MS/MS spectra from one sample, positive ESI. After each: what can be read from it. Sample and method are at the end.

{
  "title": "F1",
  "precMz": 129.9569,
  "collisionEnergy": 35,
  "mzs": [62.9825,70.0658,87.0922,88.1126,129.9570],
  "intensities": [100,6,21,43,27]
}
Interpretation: Formula: undetermined. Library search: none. The spectrum may be mixed. It comes off at 0.7 min.

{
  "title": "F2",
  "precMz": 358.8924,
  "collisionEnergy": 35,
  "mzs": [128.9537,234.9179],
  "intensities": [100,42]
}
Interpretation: Likely inorganic or metal-containing ion. The spectrum may be mixed. It comes off at 0.7 min.

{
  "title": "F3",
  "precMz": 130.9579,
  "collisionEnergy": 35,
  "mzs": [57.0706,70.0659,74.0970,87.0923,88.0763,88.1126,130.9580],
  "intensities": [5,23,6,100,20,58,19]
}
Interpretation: Formula: undetermined. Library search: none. The spectrum may be mixed. It comes off at 0.7 min.

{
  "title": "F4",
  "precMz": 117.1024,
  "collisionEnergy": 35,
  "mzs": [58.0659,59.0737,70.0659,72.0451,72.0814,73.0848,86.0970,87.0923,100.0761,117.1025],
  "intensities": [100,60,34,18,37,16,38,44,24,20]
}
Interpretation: Tentative composition C5H13N2O+. It comes off at 0.8 min.
Peak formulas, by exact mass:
58.0659 C3H8N+ loss of C2H5NO
70.0659 C4H8N+ loss of CH5NO
72.0451 C3H6NO+ loss of C2H7N
72.0814 C4H10N+ loss of CH3NO
87.0923 C4H11N2+ loss of CH2O
100.0761 C5H10NO+ loss of NH3
117.1025 precursor
Ranked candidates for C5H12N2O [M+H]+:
N-monoacetylalkane-alpha,omega-diamine, CC(=O)NCCCN: 9%
2-(3-aminopropylamino)acetaldehyde, NCCCNCC=O: 5%
not listed: 86%

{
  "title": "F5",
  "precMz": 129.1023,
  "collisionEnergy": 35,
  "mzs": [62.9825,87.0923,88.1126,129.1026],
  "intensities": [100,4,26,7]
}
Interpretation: The ion is C6H13N2O+. A better scan would help confirm this. The spectrum may be mixed. It comes off at 0.9 min.

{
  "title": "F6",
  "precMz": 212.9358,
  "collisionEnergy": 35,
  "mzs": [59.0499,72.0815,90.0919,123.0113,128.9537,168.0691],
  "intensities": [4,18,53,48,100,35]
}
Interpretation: Formula: undetermined. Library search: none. The spectrum may be mixed. It comes off at 1.1 min.

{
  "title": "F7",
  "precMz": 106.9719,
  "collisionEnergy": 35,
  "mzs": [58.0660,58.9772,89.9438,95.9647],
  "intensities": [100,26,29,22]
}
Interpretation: Likely inorganic or metal-containing ion. The spectrum may be mixed. It comes off at 1.2 min.

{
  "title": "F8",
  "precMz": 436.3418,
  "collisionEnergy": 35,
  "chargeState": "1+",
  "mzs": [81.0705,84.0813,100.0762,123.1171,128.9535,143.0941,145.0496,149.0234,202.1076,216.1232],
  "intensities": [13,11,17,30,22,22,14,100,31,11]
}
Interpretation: Tentative composition C26H46NO4+. It comes off at 1.6 min.
Peak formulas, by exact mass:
81.0705 C6H9+
84.0813 C5H10N+
100.0762 C5H10NO+
123.1171 C9H15+
145.0496 C6H9O4+
149.0234 C8H5O3+
202.1076 C9H16NO4+
216.1232 C10H18NO4+

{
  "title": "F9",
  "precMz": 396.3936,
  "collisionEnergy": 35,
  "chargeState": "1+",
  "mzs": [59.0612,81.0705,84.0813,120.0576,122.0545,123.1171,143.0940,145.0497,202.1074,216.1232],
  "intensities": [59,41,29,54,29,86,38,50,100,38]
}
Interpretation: Small ions: 145.0497 C6H9O4+, 123.1171 C9H15+, 84.0813 C5H10N+, 81.0705 C6H9+. Formula: undetermined. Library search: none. It comes off at 1.6 min.

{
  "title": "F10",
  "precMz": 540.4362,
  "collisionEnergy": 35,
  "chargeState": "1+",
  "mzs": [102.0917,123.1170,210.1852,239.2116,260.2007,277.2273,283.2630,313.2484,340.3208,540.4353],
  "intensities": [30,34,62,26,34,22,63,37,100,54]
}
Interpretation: Small ions: 123.1170 C9H15+, 102.0917 C5H12NO+. Formula candidates: C30H58N3O5+ 0.32. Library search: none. It comes off at 1.8 min.

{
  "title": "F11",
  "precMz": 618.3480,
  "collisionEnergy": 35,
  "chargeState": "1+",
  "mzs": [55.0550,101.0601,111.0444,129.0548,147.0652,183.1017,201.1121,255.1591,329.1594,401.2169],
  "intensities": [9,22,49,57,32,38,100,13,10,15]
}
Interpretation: Likely (AA-BD)3 cyclic, O=C1CCCCC(=O)OCCCCOC(=O)CCCCC(=O)OCCCCOC(=O)CCCCC(=O)OCCCCO1 (C30H48O12, [M+NH4]+). Class: Carboxylic acids and derivatives. It comes off at 1.9 min.
Peak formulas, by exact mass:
55.0550 C4H7+
101.0601 C5H9O2+
111.0444 C6H7O2+
129.0548 C6H9O3+
147.0652 C6H11O4+
183.1017 C10H15O3+
201.1121 C10H17O4+
255.1591 C14H23O4+
329.1594 C16H25O7+
401.2169 C20H33O8+
Ranked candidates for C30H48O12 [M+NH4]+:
(AA-BD)3 cyclic, O=C1CCCCC(=O)OCCCCOC(=O)CCCCC(=O)OCCCCOC(=O)CCCCC(=O)OCCCCO1: 80%
not listed: 20%

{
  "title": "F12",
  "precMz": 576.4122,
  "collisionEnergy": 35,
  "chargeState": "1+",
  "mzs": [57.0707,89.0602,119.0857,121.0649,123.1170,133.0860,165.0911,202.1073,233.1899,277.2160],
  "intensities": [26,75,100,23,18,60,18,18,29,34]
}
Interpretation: Small ions: 133.0860 C6H13O3+, 123.1170 C9H15+, 121.0649 C8H9O+, 119.0857 C9H11+, 89.0602 C4H9O2+. Formula: undetermined. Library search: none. It comes off at 1.9 min.

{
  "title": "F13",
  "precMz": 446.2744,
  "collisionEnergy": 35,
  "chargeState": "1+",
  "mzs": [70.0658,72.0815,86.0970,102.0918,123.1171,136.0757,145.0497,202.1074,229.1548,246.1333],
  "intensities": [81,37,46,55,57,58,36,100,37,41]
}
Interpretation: Small ions: 145.0497 C6H9O4+, 136.0757 C8H10NO+, 123.1171 C9H15+, 102.0918 C5H12NO+, 86.0970 C5H12N+, 72.0815 C4H10N+, 70.0658 C4H8N+. Formula: undetermined. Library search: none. It comes off at 1.9 min.

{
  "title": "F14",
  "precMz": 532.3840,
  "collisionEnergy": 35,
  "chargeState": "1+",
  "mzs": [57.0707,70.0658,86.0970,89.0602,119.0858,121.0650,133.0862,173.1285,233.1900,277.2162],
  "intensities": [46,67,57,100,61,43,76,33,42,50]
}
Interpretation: Tentative composition C28H54NO8+. It comes off at 2.0 min.
Peak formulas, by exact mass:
57.0707 C4H9+
119.0858 C9H11+
121.0650 C8H9O+
233.1900 C16H25O+
277.2162 C18H29O2+

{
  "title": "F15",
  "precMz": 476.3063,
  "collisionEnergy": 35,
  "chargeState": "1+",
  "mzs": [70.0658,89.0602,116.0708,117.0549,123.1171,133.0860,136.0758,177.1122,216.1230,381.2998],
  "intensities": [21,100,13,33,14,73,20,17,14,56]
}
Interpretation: Tentative composition C20H46NO11+. It comes off at 2.0 min.
Peak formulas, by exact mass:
89.0602 C4H9O2+
117.0549 C5H9O3+
123.1171 C9H15+
133.0860 C6H13O3+
177.1122 C8H17O4+
216.1230 C10H18NO4+

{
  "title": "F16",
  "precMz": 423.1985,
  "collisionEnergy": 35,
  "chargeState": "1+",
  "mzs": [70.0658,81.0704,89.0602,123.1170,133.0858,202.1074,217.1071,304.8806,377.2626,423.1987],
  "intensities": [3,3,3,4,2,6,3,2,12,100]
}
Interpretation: Small ions: 133.0858 C6H13O3+, 123.1170 C9H15+, 89.0602 C4H9O2+, 81.0704 C6H9+. Formula: undetermined. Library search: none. It comes off at 2.0 min.

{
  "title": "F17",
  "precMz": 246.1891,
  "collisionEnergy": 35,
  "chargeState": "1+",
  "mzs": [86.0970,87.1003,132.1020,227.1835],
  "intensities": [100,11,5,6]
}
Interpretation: Ion C12H25N2O3+, likely [M+H]+ of C12H24N2O3; structure open. Class: Carboxylic acids and derivatives. The selected precursor is its M+1 isotope peak. It comes off at 2.1 min.

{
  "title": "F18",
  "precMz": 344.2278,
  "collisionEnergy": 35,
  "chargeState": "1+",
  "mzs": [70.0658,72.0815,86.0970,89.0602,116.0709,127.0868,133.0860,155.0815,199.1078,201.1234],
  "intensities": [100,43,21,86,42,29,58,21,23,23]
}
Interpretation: Tentative composition C14H34NO8+. It comes off at 2.1 min.
Peak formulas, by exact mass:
89.0602 C4H9O2+
133.0860 C6H13O3+

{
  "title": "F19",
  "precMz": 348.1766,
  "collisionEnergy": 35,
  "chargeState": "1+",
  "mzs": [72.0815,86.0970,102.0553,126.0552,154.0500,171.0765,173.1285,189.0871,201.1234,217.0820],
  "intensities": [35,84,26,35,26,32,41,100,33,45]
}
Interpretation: Small ions: 173.1285 C8H17N2O2+, 171.0765 C7H11N2O3+, 154.0500 C7H8NO3+, 126.0552 C6H8NO2+, 102.0553 C4H8NO2+, 86.0970 C5H12N+, 72.0815 C4H10N+. Formula: undetermined. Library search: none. It comes off at 2.1 min.

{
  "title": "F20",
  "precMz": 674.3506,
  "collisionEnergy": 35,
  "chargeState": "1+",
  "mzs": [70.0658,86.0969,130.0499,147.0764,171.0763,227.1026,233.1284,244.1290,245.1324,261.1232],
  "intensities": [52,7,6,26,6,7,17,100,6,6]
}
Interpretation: [M+H]+ of C32H47N7O9; a weak lead is CC(N)C(=O)NC(C(=O)N1CCCC1C(=O)NC(Cc1ccc(O)cc1)C(=O)N1CCCC1C(=O)NC(CCC(N)=O)C(=O)O)C(C)C or something close to it. Class: Carboxylic acids and derivatives. It comes off at 2.2 min.
Peak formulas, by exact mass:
70.0658 C4H8N+
86.0969 C5H12N+
130.0499 C5H8NO3+
147.0764 C5H11N2O3+
171.0763 C7H11N2O3+
227.1026 C10H15N2O4+
233.1284 C13H17N2O2+
244.1290 C10H18N3O4+
261.1232 C14H17N2O3+
Ranked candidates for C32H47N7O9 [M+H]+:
CC(N)C(=O)NC(C(=O)N1CCCC1C(=O)NC(Cc1ccc(O)cc1)C(=O)N1CCCC1C(=O)NC(CCC(N)=O)C(=O)O)C(C)C: 55%
not listed: 45%

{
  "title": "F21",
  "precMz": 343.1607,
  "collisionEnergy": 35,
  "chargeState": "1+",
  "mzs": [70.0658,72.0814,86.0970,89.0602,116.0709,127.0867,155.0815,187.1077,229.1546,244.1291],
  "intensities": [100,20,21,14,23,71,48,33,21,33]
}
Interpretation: Tentative composition C14H23N4O6+. The spectrum may be mixed. It comes off at 2.2 min.
Peak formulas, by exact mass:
70.0658 C4H8N+
72.0814 C4H10N+
86.0970 C5H12N+
89.0602 C4H9O2+
116.0709 C5H10NO2+
127.0867 C6H11N2O+
155.0815 C7H11N2O2+ loss of C7H12N2O4
187.1077 C8H15N2O3+ loss of C6H8N2O3
229.1546 C11H21N2O3+ loss of C3H2N2O3
244.1291 C10H18N3O4+ loss of C4H5NO2

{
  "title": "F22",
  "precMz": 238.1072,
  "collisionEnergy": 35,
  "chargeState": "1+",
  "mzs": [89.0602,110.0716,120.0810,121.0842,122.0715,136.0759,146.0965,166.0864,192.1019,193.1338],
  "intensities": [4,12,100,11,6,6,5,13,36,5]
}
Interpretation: [M+H]+ of C12H15NO4; best candidate, uncertain: N-lactoyl-phenylalanine, CC(O)C(=O)NC(Cc1ccccc1)C(=O)O. Class: Carboxylic acids and derivatives. It comes off at 2.2 min.
Peak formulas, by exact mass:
89.0602 C4H9O2+ loss of C8H7NO2
120.0810 C8H10N+ loss of C4H6O4
136.0759 C8H10NO+ loss of C4H6O3
146.0965 C10H12N+ loss of C2H4O4
166.0864 C9H12NO2+ loss of C3H4O2
192.1019 C11H14NO2+ loss of CH2O2
Ranked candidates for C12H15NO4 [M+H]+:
N-lactoyl-phenylalanine, CC(O)C(=O)NC(Cc1ccccc1)C(=O)O: 52%
not listed: 48%

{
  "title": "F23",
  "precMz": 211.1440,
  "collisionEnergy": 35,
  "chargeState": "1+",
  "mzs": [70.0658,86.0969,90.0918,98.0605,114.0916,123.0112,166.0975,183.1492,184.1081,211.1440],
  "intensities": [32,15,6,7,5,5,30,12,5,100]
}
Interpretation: Likely Cyclo(proline-leucine), CC(C)CC1NC(=O)C2CCCN2C1=O or a close isomer (C11H18N2O2, [M+H]+). Class: Carboxylic acids and derivatives. It comes off at 2.2 min.
Peak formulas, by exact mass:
70.0658 C4H8N+ loss of C7H11NO2
86.0969 C5H12N+ loss of C6H7NO2
90.0918 C4H12NO+ loss of C7H7NO
98.0605 C5H8NO+ loss of C6H11NO
114.0916 C6H12NO+ loss of C5H7NO
183.1492 C10H19N2O+ loss of CO
211.1440 precursor
Ranked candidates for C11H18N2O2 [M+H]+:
Cyclo(proline-leucine), CC(C)CC1NC(=O)C2CCCN2C1=O: 77%
CC(C)CC1C(=O)NC2CCCN2C1=O: 7%
not listed: 16%

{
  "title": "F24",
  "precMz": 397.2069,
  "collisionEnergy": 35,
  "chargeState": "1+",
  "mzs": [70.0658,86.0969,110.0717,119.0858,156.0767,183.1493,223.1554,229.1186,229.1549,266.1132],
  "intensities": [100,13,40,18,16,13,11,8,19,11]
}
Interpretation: Small ions: 156.0767 C6H10N3O2+, 119.0858 C9H11+, 110.0717 C5H8N3+, 86.0969 C5H12N+. Formula: undetermined. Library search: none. The spectrum may be mixed. It comes off at 2.2 min.

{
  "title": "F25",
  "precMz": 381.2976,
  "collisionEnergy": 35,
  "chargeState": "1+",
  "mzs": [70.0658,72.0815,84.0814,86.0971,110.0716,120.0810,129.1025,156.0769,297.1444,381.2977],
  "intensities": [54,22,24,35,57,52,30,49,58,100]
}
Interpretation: Small ions: 156.0769 C6H10N3O2+, 129.1025 C6H13N2O+, 120.0810 C8H10N+, 110.0716 C5H8N3+, 86.0971 C5H12N+, 84.0814 C5H10N+, 72.0815 C4H10N+, 70.0658 C4H8N+. Formula: undetermined. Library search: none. It comes off at 2.2 min.

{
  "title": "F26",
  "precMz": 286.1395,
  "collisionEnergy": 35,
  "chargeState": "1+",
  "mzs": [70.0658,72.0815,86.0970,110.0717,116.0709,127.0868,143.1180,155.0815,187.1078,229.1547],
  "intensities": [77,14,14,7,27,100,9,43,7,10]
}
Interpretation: [M+H]+ of C12H19N3O5; a weak lead is Glycyl-prolyl-hydroxyproline, NCC(=O)N1CCCC1C(=O)N1CC(O)CC1C(=O)O or something close to it. Class: Carboxylic acids and derivatives. It comes off at 2.2 min.
Peak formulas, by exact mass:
70.0658 C4H8N+
72.0815 C4H10N+
86.0970 C5H12N+
110.0717 C5H8N3+ loss of C7H12O5
116.0709 C5H10NO2+ loss of C7H10N2O3
127.0868 C6H11N2O+ loss of C6H9NO4
143.1180 C7H15N2O+ loss of C5H5NO4
155.0815 C7H11N2O2+ loss of C5H9NO3
187.1078 C8H15N2O3+ loss of C4H5NO2
Ranked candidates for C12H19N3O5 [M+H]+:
Glycyl-prolyl-hydroxyproline, NCC(=O)N1CCCC1C(=O)N1CC(O)CC1C(=O)O: 44%
Gly-Pro-Hyp, NCC(=O)N1CCCC1C(=O)N1CCC(O)C1C(=O)O: 3%
not listed: 53%

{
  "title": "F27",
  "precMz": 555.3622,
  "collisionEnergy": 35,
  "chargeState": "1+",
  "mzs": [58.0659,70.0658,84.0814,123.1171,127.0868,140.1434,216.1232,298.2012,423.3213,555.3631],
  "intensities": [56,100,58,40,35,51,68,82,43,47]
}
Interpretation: Ion C29H51N2O8+, likely [M+H]+ of C29H50N2O8; structure open. It comes off at 2.3 min.
Peak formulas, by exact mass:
58.0659 C3H8N+
70.0658 C4H8N+
84.0814 C5H10N+
123.1171 C9H15+
127.0868 C6H11N2O+
140.1434 C9H18N+
216.1232 C10H18NO4+
298.2012 C16H28NO4+
555.3631 precursor

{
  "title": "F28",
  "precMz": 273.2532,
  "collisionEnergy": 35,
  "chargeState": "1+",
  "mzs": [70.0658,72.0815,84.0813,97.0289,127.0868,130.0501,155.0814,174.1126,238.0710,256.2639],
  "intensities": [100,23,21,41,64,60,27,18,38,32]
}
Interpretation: Small ions: 84.0813 C5H10N+, 72.0815 C4H10N+, 70.0658 C4H8N+. Formula: undetermined. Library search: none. It comes off at 2.4 min.

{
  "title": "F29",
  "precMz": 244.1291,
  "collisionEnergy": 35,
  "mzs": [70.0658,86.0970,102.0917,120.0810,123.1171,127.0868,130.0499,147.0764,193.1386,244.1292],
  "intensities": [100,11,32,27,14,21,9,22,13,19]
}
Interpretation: Likely Pro-Gln, NC(=O)CCC(NC(=O)C1CCCN1)C(=O)O or a close isomer (C10H17N3O4, [M+H]+). Class: Carboxylic acids and derivatives. The spectrum may be mixed. It comes off at 2.4 min.
Peak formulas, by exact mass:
70.0658 C4H8N+ loss of C6H10N2O4
86.0970 C5H12N+ loss of C5H6N2O4
102.0917 C5H12NO+ loss of C5H6N2O3
120.0810 C8H10N+ loss of C2H8N2O4
123.1171 C9H15+ loss of CH3N3O4
127.0868 C6H11N2O+ loss of C4H7NO3
130.0499 C5H8NO3+ loss of C5H10N2O
147.0764 C5H11N2O3+ loss of C5H7NO
244.1292 precursor
Ranked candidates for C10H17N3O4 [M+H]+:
Pro-Gln, NC(=O)CCC(NC(=O)C1CCCN1)C(=O)O: 21%
not listed: 79%

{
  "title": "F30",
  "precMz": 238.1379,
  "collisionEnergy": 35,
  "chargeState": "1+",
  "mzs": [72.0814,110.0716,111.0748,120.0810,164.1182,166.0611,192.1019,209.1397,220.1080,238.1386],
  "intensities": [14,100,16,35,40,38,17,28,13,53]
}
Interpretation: Small ions: 164.1182 C9H14N3+, 120.0810 C8H10N+, 110.0716 C5H8N3+, 72.0814 C4H10N+. Formula: undetermined. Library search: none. It comes off at 2.4 min.

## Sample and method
Species: Bacteroides thetaiotaomicron
Instrument: Thermo Q-Exactive HF
Study design: Stable isotope-resolved metabolomics of polyamine biosynthesis by gut microbes. Fecal microbes from healthy humans and mice, and single Bacteroides strains, were incubated anaerobically with 13C-labelled inulin. Human and mouse microbiomes are compared.
Treatment: 13C-labelled inulin tracer
Material: microbial cells
Method: HILIC-HRMS
Time: 24 h
Strain: ATCC 29148
Data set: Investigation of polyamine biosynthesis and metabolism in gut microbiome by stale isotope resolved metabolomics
